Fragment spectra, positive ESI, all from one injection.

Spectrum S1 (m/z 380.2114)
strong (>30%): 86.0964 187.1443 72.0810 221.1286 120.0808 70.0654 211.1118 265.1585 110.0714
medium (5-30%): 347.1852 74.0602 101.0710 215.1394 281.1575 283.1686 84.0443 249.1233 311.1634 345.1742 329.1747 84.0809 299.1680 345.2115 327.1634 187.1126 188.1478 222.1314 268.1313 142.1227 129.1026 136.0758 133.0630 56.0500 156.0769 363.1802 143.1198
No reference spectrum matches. No formula scored well. Mass differences fit H2O + NH3 to 345.1742. Low-mass fragments fit 120.0808 C8H10N+, 86.0964 C5H12N+, 72.0810 C4H10N+. Retention 2.4 min.

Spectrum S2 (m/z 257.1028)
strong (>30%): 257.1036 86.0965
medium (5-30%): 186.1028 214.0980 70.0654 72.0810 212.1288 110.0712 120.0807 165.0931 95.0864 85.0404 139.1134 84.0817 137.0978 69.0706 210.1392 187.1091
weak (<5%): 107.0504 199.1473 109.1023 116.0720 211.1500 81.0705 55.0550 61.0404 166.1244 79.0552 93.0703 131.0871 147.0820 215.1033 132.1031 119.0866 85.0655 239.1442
Best ion formula, uncertain: C13H13N4O2+. Retention 2.5 min.

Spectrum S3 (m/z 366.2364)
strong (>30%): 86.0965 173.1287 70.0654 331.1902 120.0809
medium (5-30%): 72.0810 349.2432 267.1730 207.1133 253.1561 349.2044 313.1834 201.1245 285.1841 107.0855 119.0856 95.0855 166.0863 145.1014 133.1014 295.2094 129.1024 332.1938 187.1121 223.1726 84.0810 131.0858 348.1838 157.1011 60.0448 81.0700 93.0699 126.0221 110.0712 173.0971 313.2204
Likely formula C17H33N3O4 ([M+Na]+, ion C17H33N3NaO4+). A better scan would help confirm this. Estimated probability 0.85. Retention 2.5 min.

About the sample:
Sample origin: Mus musculus
Mass spectrometer: Q-Exactive
Preparation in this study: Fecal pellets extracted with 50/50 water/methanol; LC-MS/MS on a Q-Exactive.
Run details: latitude and longitude as deposited: 32.84 N, 117.26 W; dose: 6 weeks; cage: 7; material: feces; genotype: LDLR knockout; treatment: room air control; medium: high-fat diet; setting: On counter; extract: 50/50 water/methanol; time: collection 12
Dataset: Mouse Fecal Metabolites
